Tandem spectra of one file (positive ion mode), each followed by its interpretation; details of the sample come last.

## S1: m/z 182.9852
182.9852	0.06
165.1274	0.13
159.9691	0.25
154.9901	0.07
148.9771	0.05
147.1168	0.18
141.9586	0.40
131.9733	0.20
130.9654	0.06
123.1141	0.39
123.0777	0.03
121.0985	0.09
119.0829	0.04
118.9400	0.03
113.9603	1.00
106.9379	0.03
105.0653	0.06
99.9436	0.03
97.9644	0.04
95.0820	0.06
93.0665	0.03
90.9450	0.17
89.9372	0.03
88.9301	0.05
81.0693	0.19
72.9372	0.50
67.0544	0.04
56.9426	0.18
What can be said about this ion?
Likely iron adduct ion: FeC5H7N2O2+. (p = 0.92). Elutes at 11.4 min.

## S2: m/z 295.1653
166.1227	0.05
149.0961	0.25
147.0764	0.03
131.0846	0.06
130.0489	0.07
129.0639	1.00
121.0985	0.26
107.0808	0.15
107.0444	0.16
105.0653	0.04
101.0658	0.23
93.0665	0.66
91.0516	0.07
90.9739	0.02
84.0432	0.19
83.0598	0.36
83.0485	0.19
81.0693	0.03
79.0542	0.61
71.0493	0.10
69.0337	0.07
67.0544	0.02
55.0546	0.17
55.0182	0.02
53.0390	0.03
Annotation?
Likely formula C15H22N2O4 ([M+H]+, ion C15H23N2O4+). Elutes at 11.4 min.

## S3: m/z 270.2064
270.2063	0.30 C15H28NO3+ precursor
253.1796	0.05
252.1958	0.55
209.1538	0.04
191.1429	0.15 C13H19O+
173.1325	0.15 C13H17+
170.1175	0.03
163.1481	0.04
149.1325	0.10 C11H17+
147.1169	0.05 C11H15+
133.1002	0.20 C10H13+
131.0845	0.06 C10H11+
125.0943	0.06
121.0985	0.03
111.0763	0.04
109.0972	0.05
107.0808	0.14
105.0653	0.08
97.0605	0.06
95.0820	0.07
93.0665	0.07
91.0516	0.06
85.0635	0.04
83.0849	0.04 C6H11+
81.0693	0.11 C6H9+
79.0542	0.04
67.0544	0.04
62.0603	1.00 C2H8NO+
Annotation?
A weak lead: NAE 13:2;O, C15H27NO3, [M+H]+. (p = 0.77). Elutes at 11.4 min.

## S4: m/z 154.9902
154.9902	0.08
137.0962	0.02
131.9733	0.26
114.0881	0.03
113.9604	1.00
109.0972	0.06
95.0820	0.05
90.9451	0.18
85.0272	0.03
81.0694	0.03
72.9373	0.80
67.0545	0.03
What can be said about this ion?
Likely inorganic or metal-containing ion. (p = 0.80). Elutes at 11.5 min.

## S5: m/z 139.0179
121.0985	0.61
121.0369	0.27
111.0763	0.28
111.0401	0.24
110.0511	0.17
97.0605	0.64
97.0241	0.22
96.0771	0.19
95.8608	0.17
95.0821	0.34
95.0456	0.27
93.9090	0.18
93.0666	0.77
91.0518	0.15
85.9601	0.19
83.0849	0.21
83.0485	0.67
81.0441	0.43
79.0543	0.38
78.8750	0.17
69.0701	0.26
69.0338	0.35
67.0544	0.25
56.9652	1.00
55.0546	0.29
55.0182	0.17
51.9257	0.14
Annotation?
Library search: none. No confident formula. Elutes at 11.5 min.

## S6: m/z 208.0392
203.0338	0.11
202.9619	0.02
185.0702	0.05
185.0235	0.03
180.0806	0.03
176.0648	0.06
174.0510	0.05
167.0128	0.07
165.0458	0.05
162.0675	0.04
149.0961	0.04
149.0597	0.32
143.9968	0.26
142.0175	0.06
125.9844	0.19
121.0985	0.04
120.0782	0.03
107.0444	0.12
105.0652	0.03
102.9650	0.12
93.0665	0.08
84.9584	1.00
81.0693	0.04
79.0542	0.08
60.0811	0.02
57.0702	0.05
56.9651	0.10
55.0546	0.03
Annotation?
Likely inorganic or metal-containing ion. (p = 0.80). Elutes at 11.5 min.

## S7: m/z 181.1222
181.1223	0.51 C11H17O2+ precursor
163.1117	1.00 C11H15O+
145.1012	0.31 C11H13+
139.1117	0.03
137.0542	0.07
135.1158	0.32 C10H15+
128.0470	0.05
125.0943	0.06
123.0777	0.05
121.0985	0.77
121.0621	0.03
119.0829	0.22
117.0664	0.03
111.9642	0.04
109.0608	0.66
107.0808	0.34
105.0653	0.11
97.0605	0.08
95.0820	0.07
93.0665	0.28
91.0516	0.05
85.0635	0.08 C5H9O+
81.0693	0.18 C6H9+
79.0542	0.17 C6H7+
69.0337	0.06 C4H5O+
67.0544	0.04 C5H7+
57.0338	0.86 C3H5O+
55.0546	0.04
Which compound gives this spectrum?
Likely formula C11H16O2 ([M+H]+, ion C11H17O2+). A better scan would help confirm this. (p = 0.84). Elutes at 11.5 min.

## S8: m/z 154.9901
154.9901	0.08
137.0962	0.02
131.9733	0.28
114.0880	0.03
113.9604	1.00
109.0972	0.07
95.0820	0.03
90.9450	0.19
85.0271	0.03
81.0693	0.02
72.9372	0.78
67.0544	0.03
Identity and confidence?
Likely inorganic or metal-containing ion. (p = 0.80). Elutes at 11.5 min.

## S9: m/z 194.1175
194.1176	1.00 C11H16NO2+ precursor
152.1070	0.02
135.0430	0.70 C8H7O2+
107.0444	0.06
70.0289	0.01
58.0655	0.17 C3H8N+
Best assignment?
[M]+ of C11H16NO2; best candidate, uncertain: (4-carboxyphenyl)methyl-trimethylazanium, C[N+](C)(C)Cc1ccc(C(=O)O)cc1. (p = 0.58). Elutes at 11.6 min.
Ranked candidates for C11H16NO2 [M]+: (4-carboxyphenyl)methyl-trimethylazanium, C[N+](C)(C)Cc1ccc(C(=O)O)cc1, p=0.58; (3-carboxyphenyl)methyl-trimethylazanium, C[N+](C)(C)Cc1cccc(C(=O)O)c1, p=0.06; not listed, p=0.36

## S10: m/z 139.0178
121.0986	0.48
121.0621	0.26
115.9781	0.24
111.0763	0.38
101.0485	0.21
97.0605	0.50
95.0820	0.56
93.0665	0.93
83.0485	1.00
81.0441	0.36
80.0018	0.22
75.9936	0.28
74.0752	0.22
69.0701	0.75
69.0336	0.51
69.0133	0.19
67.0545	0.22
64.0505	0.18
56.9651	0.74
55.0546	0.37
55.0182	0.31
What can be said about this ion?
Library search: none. No confident formula. Elutes at 11.6 min.

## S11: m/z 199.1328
199.1327	0.07 C11H19O3+ precursor
181.1223	0.77 C11H17O2+
163.1117	1.00 C11H15O+
145.1012	0.19 C11H13+
139.1117	0.07 C9H15O+
137.1325	0.08 C10H17+
135.1159	0.31 C10H15+
125.0943	0.19
121.0985	0.51
119.0830	0.16
109.0609	0.44
107.0808	0.33
100.0713	0.08
97.0969	0.08
97.0605	0.09
95.0821	0.24
93.0666	0.24
91.0515	0.07
85.0636	0.07 C5H9O+
81.0693	0.32 C6H9+
79.0543	0.20 C6H7+
75.0261	0.07
74.0965	0.24
69.0701	0.09 C5H9+
67.0544	0.08 C5H7+
59.0495	0.29 C3H7O+
57.0339	0.95 C3H5O+
55.0546	0.10 C4H7+
Identity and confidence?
Likely formula C11H18O3 ([M+H]+, ion C11H19O3+). (p = 0.78). Elutes at 11.6 min.

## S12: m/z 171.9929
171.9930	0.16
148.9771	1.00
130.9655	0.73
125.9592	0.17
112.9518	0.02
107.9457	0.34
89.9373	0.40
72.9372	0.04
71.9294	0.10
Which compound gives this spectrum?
Likely inorganic or metal-containing ion. (p = 0.80). Elutes at 11.6 min.

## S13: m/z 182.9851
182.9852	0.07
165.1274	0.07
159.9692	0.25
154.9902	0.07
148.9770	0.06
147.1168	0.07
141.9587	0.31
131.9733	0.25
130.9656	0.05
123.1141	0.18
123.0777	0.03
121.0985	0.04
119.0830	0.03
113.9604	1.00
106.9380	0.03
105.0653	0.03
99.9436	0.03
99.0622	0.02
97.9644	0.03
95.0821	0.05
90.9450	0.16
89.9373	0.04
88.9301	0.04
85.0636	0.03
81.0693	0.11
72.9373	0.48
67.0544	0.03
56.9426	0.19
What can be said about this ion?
Likely inorganic or metal-containing ion. (p = 0.80). Elutes at 11.6 min.

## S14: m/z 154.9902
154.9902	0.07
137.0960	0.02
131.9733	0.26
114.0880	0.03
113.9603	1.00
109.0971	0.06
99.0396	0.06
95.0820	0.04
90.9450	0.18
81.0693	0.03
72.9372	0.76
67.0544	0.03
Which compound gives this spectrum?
Likely inorganic or metal-containing ion. (p = 0.80). Elutes at 11.6 min.

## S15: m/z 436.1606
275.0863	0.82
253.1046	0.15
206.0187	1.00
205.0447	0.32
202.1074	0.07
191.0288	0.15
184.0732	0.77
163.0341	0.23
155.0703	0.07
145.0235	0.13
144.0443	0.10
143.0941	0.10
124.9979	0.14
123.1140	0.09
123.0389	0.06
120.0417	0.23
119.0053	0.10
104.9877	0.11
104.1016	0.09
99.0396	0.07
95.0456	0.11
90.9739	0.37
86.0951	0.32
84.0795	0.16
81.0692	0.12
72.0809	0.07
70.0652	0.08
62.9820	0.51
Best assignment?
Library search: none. No confident formula. Low-mass fragments fit 81.0692 C6H9+, 70.0652 C4H8N+. Elutes at 11.6 min.

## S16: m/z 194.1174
194.1176	1.00 C11H16NO2+ precursor
135.0431	0.81 C8H7O2+
107.0444	0.07
58.0655	0.19 C3H8N+
What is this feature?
[M]+ of C11H16NO2; best candidate, uncertain: (4-carboxyphenyl)methyl-trimethylazanium, C[N+](C)(C)Cc1ccc(C(=O)O)cc1. (p = 0.58). Elutes at 11.6 min.
Ranked candidates for C11H16NO2 [M]+: (4-carboxyphenyl)methyl-trimethylazanium, C[N+](C)(C)Cc1ccc(C(=O)O)cc1, p=0.58; (3-carboxyphenyl)methyl-trimethylazanium, C[N+](C)(C)Cc1cccc(C(=O)O)c1, p=0.06; not listed, p=0.36

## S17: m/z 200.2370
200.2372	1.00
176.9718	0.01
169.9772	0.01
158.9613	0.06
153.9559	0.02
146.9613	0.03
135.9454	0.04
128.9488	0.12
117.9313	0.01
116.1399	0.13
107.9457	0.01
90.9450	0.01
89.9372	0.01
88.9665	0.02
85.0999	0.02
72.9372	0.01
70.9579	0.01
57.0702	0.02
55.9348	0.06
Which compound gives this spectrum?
Ion formula probably C13H30N+. The call may need more than this one scan. Elutes at 11.6 min.

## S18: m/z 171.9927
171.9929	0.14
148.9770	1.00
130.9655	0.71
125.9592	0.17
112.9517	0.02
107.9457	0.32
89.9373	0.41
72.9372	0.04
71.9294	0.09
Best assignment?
Likely inorganic or metal-containing ion. (p = 0.80). Elutes at 11.6 min.

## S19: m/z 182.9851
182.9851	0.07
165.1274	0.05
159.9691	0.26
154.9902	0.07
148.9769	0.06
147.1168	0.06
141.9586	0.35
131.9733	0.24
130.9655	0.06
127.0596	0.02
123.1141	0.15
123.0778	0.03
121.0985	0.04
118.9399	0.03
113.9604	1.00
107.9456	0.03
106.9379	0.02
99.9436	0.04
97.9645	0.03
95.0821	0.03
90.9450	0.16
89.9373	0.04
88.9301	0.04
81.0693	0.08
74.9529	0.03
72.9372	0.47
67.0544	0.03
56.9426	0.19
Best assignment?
Likely inorganic or metal-containing ion. (p = 0.80). Elutes at 11.7 min.

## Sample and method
Sample origin: Caenorhabditis elegans
Acquired on: Q Exactive HF
Preparation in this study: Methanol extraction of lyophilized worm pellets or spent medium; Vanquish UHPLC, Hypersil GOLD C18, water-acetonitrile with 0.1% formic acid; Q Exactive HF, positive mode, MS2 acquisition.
Sample metadata: method: positive ion mode; genotype: cest-33 mutant; material: worm body (endo-metabolome)
Study: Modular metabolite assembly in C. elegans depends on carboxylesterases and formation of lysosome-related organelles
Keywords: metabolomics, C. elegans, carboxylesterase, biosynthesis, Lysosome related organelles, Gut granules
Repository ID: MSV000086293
